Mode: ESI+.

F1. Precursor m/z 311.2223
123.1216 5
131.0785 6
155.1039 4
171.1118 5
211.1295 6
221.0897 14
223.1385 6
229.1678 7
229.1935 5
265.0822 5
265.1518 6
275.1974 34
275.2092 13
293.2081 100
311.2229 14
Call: Best ion formula, uncertain: C18H31O4+. This scan alone may not settle the call. Estimated probability 0.75. Observed at 965 s.
Annotated peaks: 229.1935 C17H25+ (CH6O4 lost); 293.2081 C18H29O3+ (H2O lost); 311.2229 C18H31O4+ (precursor)

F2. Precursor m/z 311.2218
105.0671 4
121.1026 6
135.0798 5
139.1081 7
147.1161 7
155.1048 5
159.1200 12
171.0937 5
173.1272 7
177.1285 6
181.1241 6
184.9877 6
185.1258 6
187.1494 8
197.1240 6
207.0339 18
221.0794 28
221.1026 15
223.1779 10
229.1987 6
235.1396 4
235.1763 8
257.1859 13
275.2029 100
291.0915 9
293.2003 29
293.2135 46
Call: Best ion formula, uncertain: C18H31O4+. Estimated probability 0.70. Observed at 942 s.
Annotated peaks: 121.1026 C9H13+; 135.0798 C9H11O+; 147.1161 C11H15+; 177.1285 C12H17O+; 181.1241 C11H17O2+; 275.2029 C18H27O2+ (2 H2O lost); 293.2135 C18H29O3+ (H2O lost)

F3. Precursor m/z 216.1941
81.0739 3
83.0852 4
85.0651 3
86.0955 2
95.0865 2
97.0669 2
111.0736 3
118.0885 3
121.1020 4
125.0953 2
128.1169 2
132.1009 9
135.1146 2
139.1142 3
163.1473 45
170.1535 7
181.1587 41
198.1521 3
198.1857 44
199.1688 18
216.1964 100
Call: Likely formula C12H25NO2 ([M+H]+, ion C12H26NO2+). Estimated probability 0.81. Observed at 914 s.
Structure candidates for C12H25NO2 [M+H]+, most likely first: 12-hydroxydodecanamide, NC(=O)CCCCCCCCCCCO: 0.16; 12-Aminododecanoic acid, NCCCCCCCCCCCC(=O)O: 0.04; none of these: 0.80
Annotated peaks: 83.0852 C6H11+; 85.0651 C5H9O+; 86.0955 C5H12N+; 95.0865 C7H11+; 121.1020 C9H13+ (C3H13NO2 lost); 132.1009 C6H14NO2+ (C6H12 lost); 163.1473 C12H19+ (2 H2O + NH3 lost); 170.1535 C10H20NO+ (C2H6O lost); 181.1587 C12H21O+ (H2O + NH3 lost); 198.1857 C12H24NO+ (H2O lost); 199.1688 C12H23O2+ (NH3 lost); 216.1964 C12H26NO2+ (precursor)

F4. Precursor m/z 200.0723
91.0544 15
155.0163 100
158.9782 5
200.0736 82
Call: Likely iron adduct ion: FeC8H18NO+. Estimated probability 0.59. Observed at 965 s.

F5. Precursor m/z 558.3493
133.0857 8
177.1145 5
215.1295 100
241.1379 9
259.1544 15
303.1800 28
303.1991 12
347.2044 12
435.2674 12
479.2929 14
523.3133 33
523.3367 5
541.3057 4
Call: Likely formula C25H48O12 ([M+NH4]+, ion C25H52NO12+). This scan alone may not settle the call. Estimated probability 0.93. Observed at 928 s.
Structure candidates for C25H48O12 [M+NH4]+, most likely first: O=C(O)CCCCCCCC(=O)OCCOCCOCCOCCOCCOCCOCCOCCO (in silico): 0.11; O=C(CCCCCCCC(=O)OCCOCCOCCOCCO)OCCOCCOCCOCCO (in silico): 0.08; none of these: 0.81
Annotated peaks: 133.0857 C6H13O3+; 215.1295 C11H19O4+; 259.1544 C13H23O5+; 303.1800 C15H27O6+; 523.3133 C25H47O11+ (H2O + NH3 lost)

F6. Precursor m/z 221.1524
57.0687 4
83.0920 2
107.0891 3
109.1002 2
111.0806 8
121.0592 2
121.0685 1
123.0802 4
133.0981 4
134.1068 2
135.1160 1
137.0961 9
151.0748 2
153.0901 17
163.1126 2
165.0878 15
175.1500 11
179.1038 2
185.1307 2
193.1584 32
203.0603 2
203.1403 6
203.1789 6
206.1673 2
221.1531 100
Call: Best ion formula, uncertain: C12H22NaO2+. This ion alone may not settle the call. Estimated probability 0.88. Observed at 965 s.
Annotated peaks: 57.0687 C4H9+; 111.0806 C7H11O+; 123.0802 C8H11O+ (C4H11NaO lost); 137.0961 C9H13O+ (C3H9NaO lost); 151.0748 C7H12NaO2+ (C5H10 lost); 165.0878 C8H14NaO2+ (C4H8 lost); 179.1038 C9H16NaO2+ (C3H6 lost); 193.1584 C11H22NaO+ (CO lost); 203.1403 C12H20NaO+ (H2O lost); 221.1531 C12H22NaO2+ (precursor)

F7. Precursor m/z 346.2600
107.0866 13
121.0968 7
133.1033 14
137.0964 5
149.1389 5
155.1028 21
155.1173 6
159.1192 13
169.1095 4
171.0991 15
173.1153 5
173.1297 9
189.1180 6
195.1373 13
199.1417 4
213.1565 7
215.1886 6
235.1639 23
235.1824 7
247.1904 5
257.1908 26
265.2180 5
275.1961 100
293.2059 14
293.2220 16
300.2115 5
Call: The ion is C18H36NO5+. Some main peaks are unassigned, so the spectrum may be mixed. Observed at 944 s.

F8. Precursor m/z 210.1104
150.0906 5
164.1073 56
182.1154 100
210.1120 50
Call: The ion is C11H16NO3+. Observed at 908 s.

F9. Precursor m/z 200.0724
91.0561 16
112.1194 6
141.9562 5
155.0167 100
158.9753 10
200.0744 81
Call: Likely iron adduct ion: FeC8H18NO+. Estimated probability 0.59. Observed at 961 s.

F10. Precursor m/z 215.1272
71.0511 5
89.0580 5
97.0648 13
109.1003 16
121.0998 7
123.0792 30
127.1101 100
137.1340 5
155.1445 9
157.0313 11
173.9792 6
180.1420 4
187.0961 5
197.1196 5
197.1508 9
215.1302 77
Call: Best ion formula, uncertain: C11H19O4+. This ion alone may not settle the call. Estimated probability 0.62. Observed at 932 s.
Annotated peaks: 71.0511 C4H7O+; 89.0580 C4H9O2+; 97.0648 C6H9O+; 109.1003 C8H13+; 121.0998 C9H13+ (C2H6O4 lost); 123.0792 C8H11O+ (C3H8O3 lost); 127.1101 C8H15O+ (C3H4O3 lost); 137.1340 C10H17+ (CH2O4 lost); 187.0961 C9H15O4+ (C2H4 lost); 197.1196 C11H17O3+ (H2O lost); 215.1302 C11H19O4+ (precursor)

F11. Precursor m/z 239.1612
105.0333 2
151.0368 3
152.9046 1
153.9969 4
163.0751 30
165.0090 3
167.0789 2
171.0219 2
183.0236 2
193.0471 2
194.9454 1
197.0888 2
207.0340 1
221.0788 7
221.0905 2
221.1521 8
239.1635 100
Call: The ion is C12H24NaO3+. This ion alone may not settle the call. Observed at 963 s.

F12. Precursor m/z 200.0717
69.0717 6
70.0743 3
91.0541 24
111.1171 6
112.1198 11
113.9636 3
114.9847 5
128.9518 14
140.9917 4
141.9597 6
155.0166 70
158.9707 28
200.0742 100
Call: Likely iron adduct ion: FeC8H18NO+. Estimated probability 0.59. Observed at 957 s.

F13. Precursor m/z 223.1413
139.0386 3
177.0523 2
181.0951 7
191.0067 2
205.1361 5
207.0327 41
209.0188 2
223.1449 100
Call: Reads as siloxane background ion. Estimated probability 0.95. Observed at 918 s.

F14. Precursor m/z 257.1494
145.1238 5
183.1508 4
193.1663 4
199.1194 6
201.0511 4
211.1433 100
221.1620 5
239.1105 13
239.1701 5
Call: Best ion formula, uncertain: C12H21N2O4+. This ion alone may not settle the call. Estimated probability 0.64. Observed at 906 s.
Annotated peaks: 145.1238 C8H17O2+; 183.1508 C10H19N2O+ (C2H2O3 lost); 211.1433 C11H19N2O2+ (CH2O2 lost)

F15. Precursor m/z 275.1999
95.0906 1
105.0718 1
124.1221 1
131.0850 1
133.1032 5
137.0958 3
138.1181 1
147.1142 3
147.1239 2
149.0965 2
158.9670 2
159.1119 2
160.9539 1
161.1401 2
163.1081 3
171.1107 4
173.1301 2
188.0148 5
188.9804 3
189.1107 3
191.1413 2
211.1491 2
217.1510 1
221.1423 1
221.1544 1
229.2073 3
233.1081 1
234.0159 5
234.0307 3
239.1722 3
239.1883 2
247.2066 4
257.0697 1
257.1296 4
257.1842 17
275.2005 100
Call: The ion is C18H27O2+. Observed at 942 s.

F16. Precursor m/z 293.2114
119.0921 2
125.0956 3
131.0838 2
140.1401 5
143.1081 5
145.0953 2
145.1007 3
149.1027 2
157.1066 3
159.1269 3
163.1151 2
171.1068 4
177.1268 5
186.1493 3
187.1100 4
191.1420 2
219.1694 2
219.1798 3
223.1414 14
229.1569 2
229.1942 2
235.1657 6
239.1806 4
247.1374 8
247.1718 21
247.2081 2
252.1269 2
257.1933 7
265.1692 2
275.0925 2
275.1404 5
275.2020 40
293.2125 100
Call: Best ion formula, uncertain: C18H29O3+. Estimated probability 0.89. Observed at 964 s.
Annotated peaks: 125.0956 C8H13O+; 131.0838 C10H11+; 143.1081 C8H15O2+; 145.1007 C11H13+; 177.1268 C12H17O+; 191.1420 C13H19O+; 229.1569 C16H21O+ (C2H8O2 lost); 229.1942 C17H25+ (CH2O2 + H2O lost); 239.1806 C18H23+ (3 H2O lost); 247.1718 C16H23O2+ (C2H6O lost); 247.2081 C17H27O+ (CH2O2 lost); 257.1933 C18H25O+ (2 H2O lost); 275.2020 C18H27O2+ (H2O lost); 293.2125 C18H29O3+ (precursor)

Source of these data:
Species: Aspergillus sydowii
Instrument: TripleTOF 5600
Preparation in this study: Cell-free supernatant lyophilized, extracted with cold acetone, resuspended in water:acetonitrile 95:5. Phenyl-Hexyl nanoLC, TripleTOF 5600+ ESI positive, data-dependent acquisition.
Run details: strain: EXF-12860; time: 4 days; method: TripleTOF 5600+ positive, Phenyl-Hexyl nanoLC; material: culture supernatant; treatment: 5.13 M NaCl
Project: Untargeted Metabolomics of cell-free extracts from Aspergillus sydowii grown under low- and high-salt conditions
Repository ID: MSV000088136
